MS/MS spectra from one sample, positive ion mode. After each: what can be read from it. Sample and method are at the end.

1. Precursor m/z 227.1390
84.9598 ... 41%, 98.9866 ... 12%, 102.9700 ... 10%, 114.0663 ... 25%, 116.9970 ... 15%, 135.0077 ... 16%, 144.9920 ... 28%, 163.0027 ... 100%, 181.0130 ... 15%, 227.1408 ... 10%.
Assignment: Ion formula probably C11H19N2O3+. The call may need more than this one scan. Much of the strong signal is not assigned to this ion. tR 5.2 min.

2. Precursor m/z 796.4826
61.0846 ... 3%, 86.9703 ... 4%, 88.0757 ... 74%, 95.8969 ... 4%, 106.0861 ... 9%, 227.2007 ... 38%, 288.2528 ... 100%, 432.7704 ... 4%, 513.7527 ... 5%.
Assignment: Fragments with one fitting formula: 106.0861 C4H12NO2+, 88.0757 C4H10NO+. tR 5.2 min.

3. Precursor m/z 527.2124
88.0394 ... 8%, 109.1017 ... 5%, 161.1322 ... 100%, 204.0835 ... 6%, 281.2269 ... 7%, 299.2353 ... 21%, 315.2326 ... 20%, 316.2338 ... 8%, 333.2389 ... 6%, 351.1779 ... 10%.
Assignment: Ion formula probably C25H35O12+. Another ion of the same compound would help confirm this. tR 4.3 min.
Assigned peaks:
- 315.2326 C21H31O2+
- 299.2353 C21H31O+
- 281.2269 C21H29+
- 161.1322 C12H17+
- 109.1017 C8H13+

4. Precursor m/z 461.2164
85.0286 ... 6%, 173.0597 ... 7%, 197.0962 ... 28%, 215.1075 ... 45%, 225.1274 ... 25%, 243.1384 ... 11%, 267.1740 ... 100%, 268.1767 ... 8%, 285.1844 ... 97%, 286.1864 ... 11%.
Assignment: C25H33O8+; most likely C25H32O8 as [M+H]+. No structure assigned. tR 4.9 min.
Assigned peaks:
- 285.1844 C19H25O2+
- 267.1740 C19H23O+
- 243.1384 C16H19O2+
- 225.1274 C16H17O+
- 215.1075 C14H15O2+
- 197.0962 C14H13O+
- 173.0597 C11H9O2+
- 85.0286 C4H5O2+

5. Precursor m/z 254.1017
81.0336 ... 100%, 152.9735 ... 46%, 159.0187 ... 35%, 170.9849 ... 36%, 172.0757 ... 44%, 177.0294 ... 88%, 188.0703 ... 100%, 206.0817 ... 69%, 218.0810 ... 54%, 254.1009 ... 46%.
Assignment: Probably not a sample metabolite as such: calcium adduct ion, CaC6H20N3O5+. tR 4.4 min.

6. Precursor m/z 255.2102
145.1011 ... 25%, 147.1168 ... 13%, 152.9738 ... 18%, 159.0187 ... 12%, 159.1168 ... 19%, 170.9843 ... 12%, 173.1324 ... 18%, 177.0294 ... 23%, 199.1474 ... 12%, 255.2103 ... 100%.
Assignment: Ion formula probably C19H27+. tR 4.5 min.
Chance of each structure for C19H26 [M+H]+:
- CC12C=CCC1C1=CC=C3CCCCC3(C)C1CC2, p=15%
- something else, p=85%
Assigned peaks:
- 255.2103 C19H27+ (precursor)
- 199.1474 C15H19+
- 173.1324 C13H17+
- 159.1168 C12H15+
- 147.1168 C11H15+
- 145.1011 C11H13+

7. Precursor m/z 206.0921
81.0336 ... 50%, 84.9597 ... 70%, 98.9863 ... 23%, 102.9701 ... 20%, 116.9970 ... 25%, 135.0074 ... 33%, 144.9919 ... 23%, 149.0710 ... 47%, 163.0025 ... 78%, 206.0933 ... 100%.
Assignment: Fragments with one fitting formula: 81.0336 C5H5O+. tR 4.7 min.

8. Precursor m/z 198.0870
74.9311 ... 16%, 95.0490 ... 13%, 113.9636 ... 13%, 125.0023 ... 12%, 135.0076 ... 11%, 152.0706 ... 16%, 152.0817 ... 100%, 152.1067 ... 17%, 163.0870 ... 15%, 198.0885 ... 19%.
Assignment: C8H12N3O3+; most likely C8H11N3O3 as [M+H]+. No structure assigned. tR 4.8 min.
Chance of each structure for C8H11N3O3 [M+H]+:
- N-Acetylhistidine, CC(=O)NC(Cc1cnc[nH]1)C(=O)O, p=25%
- something else, p=75%
Assigned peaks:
- 198.0885 C8H12N3O3+ (precursor)
- 152.0817 C7H10N3O+
- 95.0490 C6H7O+

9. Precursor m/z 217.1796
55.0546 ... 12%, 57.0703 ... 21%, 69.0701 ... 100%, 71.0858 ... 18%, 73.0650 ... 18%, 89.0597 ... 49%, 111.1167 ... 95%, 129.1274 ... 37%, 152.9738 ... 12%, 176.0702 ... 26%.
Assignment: C12H25O3+; most likely C12H24O3 as [M+H]+. No structure assigned. tR 4.4 min.
Chance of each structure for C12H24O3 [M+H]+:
- CC(C)C(=O)OCC(C)(C)C(O)C(C)C, p=28%
- (1-hydroxy-2,2,4-trimethylpentan-3-yl) 2-methylpropanoate, CC(C)C(=O)OC(C(C)C)C(C)(C)CO, p=7%
- 3-hydroxy-2,4,4-trimethylpentyl 2-methylpropanoate, CC(C)C(=O)OCC(C)C(O)C(C)(C)C, p=3%
- CC(C)C(=O)OC(C(C)CO)C(C)(C)C, p=3%
- something else, p=59%
Assigned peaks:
- 129.1274 C8H17O+
- 111.1167 C8H15+
- 73.0650 C4H9O+
- 71.0858 C5H11+
- 69.0701 C5H9+
- 57.0703 C4H9+
- 55.0546 C4H7+

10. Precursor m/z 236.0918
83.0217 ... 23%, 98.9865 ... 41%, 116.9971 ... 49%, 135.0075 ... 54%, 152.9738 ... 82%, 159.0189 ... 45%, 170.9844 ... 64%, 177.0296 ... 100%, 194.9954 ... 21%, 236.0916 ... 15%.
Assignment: Probably not a sample metabolite as such: calcium adduct ion, CaC6H18N3O4+. tR 5.2 min.

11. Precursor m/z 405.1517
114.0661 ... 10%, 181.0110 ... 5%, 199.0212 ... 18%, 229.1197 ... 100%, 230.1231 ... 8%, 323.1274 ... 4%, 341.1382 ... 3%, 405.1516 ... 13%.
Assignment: Ion formula probably C19H26NaO8+. tR 4.6 min.
Assigned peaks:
- 405.1516 C19H26NaO8+ (precursor)
- 229.1197 C13H18NaO2+
- 199.0212 C6H8NaO6+
- 181.0110 C6H6NaO5+

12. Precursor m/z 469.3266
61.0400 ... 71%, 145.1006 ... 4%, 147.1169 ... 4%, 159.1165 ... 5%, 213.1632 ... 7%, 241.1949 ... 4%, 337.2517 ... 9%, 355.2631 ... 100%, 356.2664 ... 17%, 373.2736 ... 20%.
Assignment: C25H45N2O6+; most likely C25H41NO6 as [M+NH4]+. No structure assigned. tR 4.3 min.
Chance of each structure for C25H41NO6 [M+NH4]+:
- CC(CCC(=O)O)C1CCC2C3C(O)CC4CC(OC(N)=O)CCC4(C)C3CC(O)C12C (in silico), p=22%
- something else, p=78%
Assigned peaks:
- 373.2736 C24H37O3+
- 355.2631 C24H35O2+
- 337.2517 C24H33O+
- 241.1949 C18H25+
- 213.1632 C16H21+
- 159.1165 C12H15+
- 147.1169 C11H15+
- 145.1006 C11H13+

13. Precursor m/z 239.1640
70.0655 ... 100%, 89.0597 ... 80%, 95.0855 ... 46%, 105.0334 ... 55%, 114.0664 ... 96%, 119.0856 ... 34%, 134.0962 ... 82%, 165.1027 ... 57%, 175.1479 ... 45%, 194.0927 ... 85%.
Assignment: Precursor loses CH2O2 + H2O to 175.1479. Fragments with one fitting formula: 165.1027 C9H13N2O+, 119.0856 C9H11+, 95.0855 C7H11+, 89.0597 C4H9O2+. Often a marker: 89.0597 (polyethylene glycol unit); isomers are possible. tR 4.7 min.

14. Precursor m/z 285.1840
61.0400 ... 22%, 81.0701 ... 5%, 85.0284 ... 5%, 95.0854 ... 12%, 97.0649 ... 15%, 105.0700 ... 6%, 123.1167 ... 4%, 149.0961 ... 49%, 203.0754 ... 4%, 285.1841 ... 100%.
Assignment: Ion formula probably C19H25O2+. tR 4.9 min.
Assigned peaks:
- 285.1841 C19H25O2+ (precursor)
- 149.0961 C10H13O+
- 123.1167 C9H15+
- 105.0700 C8H9+
- 97.0649 C6H9O+
- 95.0854 C7H11+
- 85.0284 C4H5O2+
- 81.0701 C6H9+

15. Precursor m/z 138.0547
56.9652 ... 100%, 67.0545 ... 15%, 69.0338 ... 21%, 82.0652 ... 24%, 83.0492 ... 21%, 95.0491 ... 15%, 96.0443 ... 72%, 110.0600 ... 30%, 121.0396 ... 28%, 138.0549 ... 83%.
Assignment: The ion is C7H8NO2+. tR 4.4 min.
Assigned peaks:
- 138.0549 C7H8NO2+ (precursor)
- 110.0600 C6H8NO+
- 96.0443 C5H6NO+
- 95.0491 C6H7O+
- 83.0492 C5H7O+
- 82.0652 C5H8N+
- 69.0338 C4H5O+
- 67.0545 C5H7+

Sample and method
Source: Homo sapiens
MS platform: Q Exactive
Clinical group: type 1 diabetes, overweight
Material: urine
Method: C18 RP-UHPLC, positive mode, Q Exactive
Study: IIN - Seed Urine Data
Tags: Urine, Diabetes, Human
Accession: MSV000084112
